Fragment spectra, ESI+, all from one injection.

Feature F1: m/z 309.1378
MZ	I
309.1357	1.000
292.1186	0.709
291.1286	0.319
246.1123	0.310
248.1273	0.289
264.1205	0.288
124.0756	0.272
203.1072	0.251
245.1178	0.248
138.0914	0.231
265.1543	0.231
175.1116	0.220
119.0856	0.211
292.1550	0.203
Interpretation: Precursor loses H2O to 291.1286. Fragments with one fitting formula: 119.0856 C9H11+. Retention 4.1 min.

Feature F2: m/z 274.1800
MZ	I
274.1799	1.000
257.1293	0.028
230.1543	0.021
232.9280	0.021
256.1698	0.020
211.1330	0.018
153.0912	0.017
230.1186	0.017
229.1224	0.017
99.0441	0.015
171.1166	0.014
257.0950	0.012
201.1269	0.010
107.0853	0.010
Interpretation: Tentative composition C17H24NO2+. Retention 4.2 min.
Assigned peaks: 99.0441: C5H7O2+; 107.0853: C8H11+; 153.0912: C9H13O2+; 171.1166: C13H15+; 201.1269: C14H17O+ loss of C3H7NO; 229.1224: C15H17O2+ loss of C2H7N; 230.1186: C14H16NO2+ loss of C3H8; 230.1543: C15H20NO+ loss of C2H4O; 256.1698: C17H22NO+ loss of H2O; 274.1799: C17H24NO2+ precursor

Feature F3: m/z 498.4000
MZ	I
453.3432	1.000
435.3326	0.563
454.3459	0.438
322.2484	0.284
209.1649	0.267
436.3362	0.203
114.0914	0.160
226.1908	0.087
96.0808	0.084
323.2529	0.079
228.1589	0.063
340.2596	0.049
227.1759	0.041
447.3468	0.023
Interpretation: Precursor loses C2H7N to 453.3432. Fragments with one fitting formula: 96.0808 C6H10N+. Retention 4.2 min.

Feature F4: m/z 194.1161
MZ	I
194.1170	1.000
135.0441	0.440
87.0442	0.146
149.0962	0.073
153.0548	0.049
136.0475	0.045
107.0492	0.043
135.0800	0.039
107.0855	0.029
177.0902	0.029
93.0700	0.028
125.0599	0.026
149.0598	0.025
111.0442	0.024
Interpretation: Tentative composition C11H16NO2+. Retention 4.2 min.
Assigned peaks: 87.0442: C4H7O2+; 93.0700: C7H9+; 107.0492: C7H7O+ loss of C4H9NO; 107.0855: C8H11+ loss of C3H5NO2; 111.0442: C6H7O2+ loss of C5H9N; 125.0599: C7H9O2+ loss of C4H7N; 135.0441: C8H7O2+ loss of C3H9N; 135.0800: C9H11O+ loss of C2H5NO; 149.0598: C9H9O2+ loss of C2H7N; 149.0962: C10H13O+ loss of CH3NO; 177.0902: C11H13O2+ loss of NH3; 194.1170: C11H16NO2+ precursor

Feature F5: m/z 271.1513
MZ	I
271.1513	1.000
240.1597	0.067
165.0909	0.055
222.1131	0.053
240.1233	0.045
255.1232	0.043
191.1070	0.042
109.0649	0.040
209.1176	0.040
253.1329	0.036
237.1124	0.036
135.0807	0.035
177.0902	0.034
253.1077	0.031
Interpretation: Unassigned. Retention 4.2 min.

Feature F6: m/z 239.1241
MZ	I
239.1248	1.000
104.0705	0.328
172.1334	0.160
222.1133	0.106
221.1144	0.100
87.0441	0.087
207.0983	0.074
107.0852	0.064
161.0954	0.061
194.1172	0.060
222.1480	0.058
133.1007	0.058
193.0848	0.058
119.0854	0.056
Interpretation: Tentative composition C11H20NaO4+. The call may need more than this one scan. Retention 4.2 min.

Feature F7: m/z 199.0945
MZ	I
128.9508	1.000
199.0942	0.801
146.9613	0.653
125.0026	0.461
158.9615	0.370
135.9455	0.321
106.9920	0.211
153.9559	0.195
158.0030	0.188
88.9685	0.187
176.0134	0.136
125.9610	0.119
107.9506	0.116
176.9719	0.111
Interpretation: Composition C8H16NaO4+; not identified further. This ion alone may not settle the call. Much of the strong signal is not assigned to this ion. Retention 4.2 min.

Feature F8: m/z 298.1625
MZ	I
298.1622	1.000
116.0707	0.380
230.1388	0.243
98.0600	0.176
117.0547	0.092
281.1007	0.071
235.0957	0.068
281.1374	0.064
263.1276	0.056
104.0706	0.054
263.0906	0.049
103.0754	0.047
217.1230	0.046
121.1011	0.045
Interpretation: Precursor loses NH3 to 281.1374. Candidate ion formulas, none certain: C15H24NO5+ (91% of fragment height); C13H25NNaO5+ (82% of fragment height). Assuming C15H24NO5+: assigned ions: 281.1374 C15H21O5+, 263.1276 C15H19O4+, 235.0957 C13H15O4+, 230.1388 C11H20NO4+, 217.1230 C14H17O2+, 121.1011 C9H13+, 117.0547 C5H9O3+, 116.0707 C5H10NO2+, 104.0706 C4H10NO2+, 103.0754 C5H11O2+, 98.0600 C5H8NO+. Retention 4.2 min.

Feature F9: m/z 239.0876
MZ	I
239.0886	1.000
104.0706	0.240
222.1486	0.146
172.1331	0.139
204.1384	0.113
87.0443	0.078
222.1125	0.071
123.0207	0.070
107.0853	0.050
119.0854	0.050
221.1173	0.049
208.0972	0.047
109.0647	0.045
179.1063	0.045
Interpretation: Tentative composition C10H16NaO5+. A better scan would help confirm this. Retention 4.3 min.

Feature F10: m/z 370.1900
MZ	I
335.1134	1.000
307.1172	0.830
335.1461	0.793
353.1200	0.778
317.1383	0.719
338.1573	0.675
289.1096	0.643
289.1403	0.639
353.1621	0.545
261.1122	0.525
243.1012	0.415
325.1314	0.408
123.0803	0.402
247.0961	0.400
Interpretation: Likely metal adduct ion. Retention 4.4 min.

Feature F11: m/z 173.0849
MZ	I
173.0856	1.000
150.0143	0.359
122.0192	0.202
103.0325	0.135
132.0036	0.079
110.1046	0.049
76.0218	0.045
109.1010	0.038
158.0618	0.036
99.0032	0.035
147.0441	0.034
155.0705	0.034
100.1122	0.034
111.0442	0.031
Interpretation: Fragments with one fitting formula: 109.1010 C8H13+. Retention 4.4 min.

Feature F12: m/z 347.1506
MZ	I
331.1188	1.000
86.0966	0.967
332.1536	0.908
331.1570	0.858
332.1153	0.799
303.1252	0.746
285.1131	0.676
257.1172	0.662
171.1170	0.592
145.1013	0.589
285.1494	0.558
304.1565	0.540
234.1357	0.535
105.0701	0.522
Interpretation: Fragments with one fitting formula: 171.1170 C13H15+, 145.1013 C11H13+, 105.0701 C8H9+, 86.0966 C5H12N+. Retention 4.5 min.

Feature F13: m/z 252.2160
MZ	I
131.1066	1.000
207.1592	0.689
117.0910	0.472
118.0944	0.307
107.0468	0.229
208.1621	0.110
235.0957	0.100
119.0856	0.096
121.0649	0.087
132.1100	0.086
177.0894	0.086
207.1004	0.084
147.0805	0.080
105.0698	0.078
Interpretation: Ion C12H30NO4+, likely [M+NH4]+ of C12H26O4; structure open. Class: Organooxygen compounds. A better scan would help confirm this. Retention 4.5 min.
Assigned peaks: 105.0698: C8H9+; 117.0910: C6H13O2+; 119.0856: C9H11+; 131.1066: C7H15O2+; 207.1592: C10H23O4+ loss of C2H7N

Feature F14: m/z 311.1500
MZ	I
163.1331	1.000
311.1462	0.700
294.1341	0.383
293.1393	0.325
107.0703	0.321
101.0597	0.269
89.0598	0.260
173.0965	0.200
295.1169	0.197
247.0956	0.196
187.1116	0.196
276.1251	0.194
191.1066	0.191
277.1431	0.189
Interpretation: Precursor loses H2O to 293.1393. Fragments with one fitting formula: 163.1331 C8H19O3+, 107.0703 C4H11O3+, 89.0598 C4H9O2+. Retention 4.5 min.

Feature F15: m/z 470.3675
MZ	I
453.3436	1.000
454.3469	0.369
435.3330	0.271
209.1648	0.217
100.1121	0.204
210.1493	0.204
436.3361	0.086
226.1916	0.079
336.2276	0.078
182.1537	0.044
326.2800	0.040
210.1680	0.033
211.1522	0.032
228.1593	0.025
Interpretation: Tentatively O=C1CCCCC(=O)NCCCCCCNC(=O)CCCCC(=O)NCCCCCCN1 (C24H44N4O4, [M+NH4]+). Class: Lactams. Retention 4.5 min.
Assigned peaks: 100.1121: C6H14N+; 182.1537: C11H20NO+; 209.1648: C12H21N2O+; 210.1493: C12H20NO2+; 226.1916: C12H24N3O+; 435.3330: C24H43N4O3+ loss of H2O + NH3; 453.3436: C24H45N4O4+ loss of NH3
Structure candidates for C24H44N4O4 [M+NH4]+, most likely first: O=C1CCCCC(=O)NCCCCCCNC(=O)CCCCC(=O)NCCCCCCN1 (0.66); other (0.34)

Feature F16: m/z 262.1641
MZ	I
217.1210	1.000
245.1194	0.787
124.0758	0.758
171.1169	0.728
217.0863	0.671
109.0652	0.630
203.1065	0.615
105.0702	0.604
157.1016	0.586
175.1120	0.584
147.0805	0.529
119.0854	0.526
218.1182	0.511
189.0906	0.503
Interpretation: Tentative composition C12H24NO5+. A better scan would help confirm this. Retention 4.5 min.

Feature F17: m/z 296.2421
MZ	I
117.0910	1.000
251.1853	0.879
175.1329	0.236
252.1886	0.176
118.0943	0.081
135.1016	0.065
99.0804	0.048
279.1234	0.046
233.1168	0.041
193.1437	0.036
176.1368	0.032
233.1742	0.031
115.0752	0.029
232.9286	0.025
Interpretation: Tentatively CCOCC(C)OCC(C)OCC(C)OCC(C)O (C14H30O5, [M+NH4]+). A better scan would help confirm this. Retention 4.5 min.
Assigned peaks: 99.0804: C6H11O+; 117.0910: C6H13O2+; 135.1016: C6H15O3+; 251.1853: C12H27O5+ loss of C2H7N
Structure candidates for C14H30O5 [M+NH4]+, most likely first: CCOCC(C)OCC(C)OCC(C)OCC(C)O (0.53); 2-[2-[2-(2-ethoxypropoxy)propoxy]propoxy]propan-1-ol, CCOC(C)COC(C)COC(C)COC(C)CO (0.04); other (0.43)

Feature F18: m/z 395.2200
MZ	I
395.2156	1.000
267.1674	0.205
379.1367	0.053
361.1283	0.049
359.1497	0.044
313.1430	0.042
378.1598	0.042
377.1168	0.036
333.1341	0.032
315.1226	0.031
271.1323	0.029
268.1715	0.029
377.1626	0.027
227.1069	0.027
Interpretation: Unassigned. Retention 4.5 min.

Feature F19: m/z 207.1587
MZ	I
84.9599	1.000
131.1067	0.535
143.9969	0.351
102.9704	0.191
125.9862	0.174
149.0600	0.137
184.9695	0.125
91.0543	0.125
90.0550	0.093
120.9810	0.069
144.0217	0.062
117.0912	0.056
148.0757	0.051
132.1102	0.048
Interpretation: Ion C10H23O4+, likely [M+H]+ of C10H22O4; structure open. Much of the strong signal is not assigned to this ion. Retention 4.6 min.

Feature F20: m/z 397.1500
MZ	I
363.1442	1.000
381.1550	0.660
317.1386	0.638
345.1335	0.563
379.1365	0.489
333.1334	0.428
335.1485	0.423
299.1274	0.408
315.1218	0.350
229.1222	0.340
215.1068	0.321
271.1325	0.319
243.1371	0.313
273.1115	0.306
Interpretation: Likely metal adduct ion. Retention 4.6 min.

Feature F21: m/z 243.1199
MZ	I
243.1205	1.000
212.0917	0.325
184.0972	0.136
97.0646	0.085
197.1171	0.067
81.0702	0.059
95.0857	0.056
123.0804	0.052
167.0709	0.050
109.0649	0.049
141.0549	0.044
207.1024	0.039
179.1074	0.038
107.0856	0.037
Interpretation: Fragments with one fitting formula: 107.0856 C8H11+, 81.0702 C6H9+. Retention 4.7 min.

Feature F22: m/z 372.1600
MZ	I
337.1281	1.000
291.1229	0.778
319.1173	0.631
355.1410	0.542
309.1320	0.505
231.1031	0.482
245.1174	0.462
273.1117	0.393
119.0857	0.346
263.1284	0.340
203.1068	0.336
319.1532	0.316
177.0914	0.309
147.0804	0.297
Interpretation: Probably not a sample metabolite as such: calcium adduct ion, CaC12H32N2O6S+. A better scan would help confirm this. Retention 4.7 min.

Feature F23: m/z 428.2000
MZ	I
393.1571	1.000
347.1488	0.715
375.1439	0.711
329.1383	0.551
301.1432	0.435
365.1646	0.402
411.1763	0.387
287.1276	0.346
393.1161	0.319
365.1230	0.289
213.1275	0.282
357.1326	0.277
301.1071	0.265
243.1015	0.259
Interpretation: Probably not a sample metabolite as such: calcium adduct ion, CaC14H36N4O6S+. Retention 4.7 min.

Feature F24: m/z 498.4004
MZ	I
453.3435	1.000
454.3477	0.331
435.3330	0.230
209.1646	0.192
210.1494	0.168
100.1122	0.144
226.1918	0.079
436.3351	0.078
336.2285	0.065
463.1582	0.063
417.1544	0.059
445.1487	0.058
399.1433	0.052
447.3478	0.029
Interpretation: Tentative composition C25H56NO8+. The call may need more than this one scan. Retention 4.8 min.
Assigned peaks: 210.1494: C12H20NO2+; 435.3330: C23H47O7+ loss of C2H9NO; 453.3435: C23H49O8+ loss of C2H7N
Structure candidates for C25H52O8 [M+NH4]+, most likely first: CCCCCCCCCCCOCCOCCOCCOCCOCCOCCOCCO (0.41); other (0.59)

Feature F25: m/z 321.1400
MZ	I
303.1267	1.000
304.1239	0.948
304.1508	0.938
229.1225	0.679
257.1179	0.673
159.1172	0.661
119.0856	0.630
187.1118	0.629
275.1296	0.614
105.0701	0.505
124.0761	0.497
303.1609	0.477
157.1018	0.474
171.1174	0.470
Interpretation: Fragments with one fitting formula: 157.1018 C12H13+, 119.0856 C9H11+, 105.0701 C8H9+. Retention 4.8 min.

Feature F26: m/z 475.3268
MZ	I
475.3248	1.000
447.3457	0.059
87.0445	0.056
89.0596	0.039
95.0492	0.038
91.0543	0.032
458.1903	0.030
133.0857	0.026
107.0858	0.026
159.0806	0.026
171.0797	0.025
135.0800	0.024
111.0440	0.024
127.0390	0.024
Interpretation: Tentative composition C24H44N4NaO4+. Class: Lactams. This ion alone may not settle the call. Retention 4.8 min.
Assigned peaks: 87.0445: C4H7O2+; 91.0543: C7H7+; 95.0492: C6H7O+; 107.0858: C8H11+; 111.0440: C6H7O2+; 127.0390: C6H7O3+; 135.0800: C9H11O+; 159.0806: C11H11O+; 171.0797: C12H11O+; 475.3248: C24H44N4NaO4+ precursor

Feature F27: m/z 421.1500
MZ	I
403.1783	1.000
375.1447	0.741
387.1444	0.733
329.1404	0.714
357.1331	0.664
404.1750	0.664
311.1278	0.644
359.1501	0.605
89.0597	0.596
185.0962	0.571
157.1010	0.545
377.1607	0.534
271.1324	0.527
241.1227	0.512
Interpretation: Tentative composition C21H25O9+. Retention 4.8 min.
Assigned peaks: 89.0597: C4H9O2+; 157.1010: C12H13+; 185.0962: C13H13O+; 241.1227: C16H17O2+; 271.1324: C17H19O3+; 311.1278: C19H19O4+; 329.1404: C19H21O5+ loss of C2H4O4; 357.1331: C20H21O6+ loss of CH2O2 + H2O; 359.1501: C20H23O6+ loss of CH2O3; 375.1447: C20H23O7+ loss of CH2O2; 377.1607: C20H25O7+ loss of CO2

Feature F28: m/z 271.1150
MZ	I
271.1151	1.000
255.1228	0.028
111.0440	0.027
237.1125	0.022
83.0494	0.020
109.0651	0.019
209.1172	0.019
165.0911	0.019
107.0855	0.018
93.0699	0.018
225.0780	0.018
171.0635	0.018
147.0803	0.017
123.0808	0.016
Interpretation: Ion C11H20NaO6+, likely [M+Na]+ of C11H20O6; structure open. A better scan would help confirm this. Retention 4.8 min.
Assigned peaks: 83.0494: C5H7O+; 93.0699: C7H9+; 107.0855: C8H11+; 109.0651: C7H9O+; 111.0440: C6H7O2+; 123.0808: C8H11O+; 147.0803: C10H11O+; 165.0911: C10H13O2+; 171.0635: C6H12NaO4+; 271.1151: C11H20NaO6+ precursor

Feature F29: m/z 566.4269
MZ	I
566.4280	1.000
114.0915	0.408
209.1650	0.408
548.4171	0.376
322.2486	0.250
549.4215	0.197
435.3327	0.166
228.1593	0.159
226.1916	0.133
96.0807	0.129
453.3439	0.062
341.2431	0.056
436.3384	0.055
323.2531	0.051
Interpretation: Tentatively O=C1CCCCCNC(=O)CCCCCNC(=O)CCCCCNC(=O)CCCCCNC(=O)CCCCCN1 (C30H55N5O5, [M+H]+). Retention 4.8 min.
Assigned peaks: 96.0807: C6H10N+; 114.0915: C6H12NO+; 209.1650: C12H21N2O+; 226.1916: C12H24N3O+; 228.1593: C12H22NO3+; 322.2486: C18H32N3O2+; 341.2431: C18H33N2O4+; 435.3327: C24H43N4O3+; 453.3439: C24H45N4O4+; 548.4171: C30H54N5O4+ loss of H2O; 549.4215: C30H55N5O4+•; 566.4280: C30H56N5O5+ precursor
Structure candidates for C30H55N5O5 [M+H]+, most likely first: O=C1CCCCCNC(=O)CCCCCNC(=O)CCCCCNC(=O)CCCCCNC(=O)CCCCCN1 (0.57); other (0.43)

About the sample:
Source given for the study: environmental samples
Mass spectrometer: Q Exactive
Preparation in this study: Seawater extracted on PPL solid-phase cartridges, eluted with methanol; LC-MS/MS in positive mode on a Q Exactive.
Run details: material: seawater dissolved organic matter; method: positive mode; extract: PPL solid-phase extraction
Project: Marine DOM Hawaii K-Bay Survey
Repository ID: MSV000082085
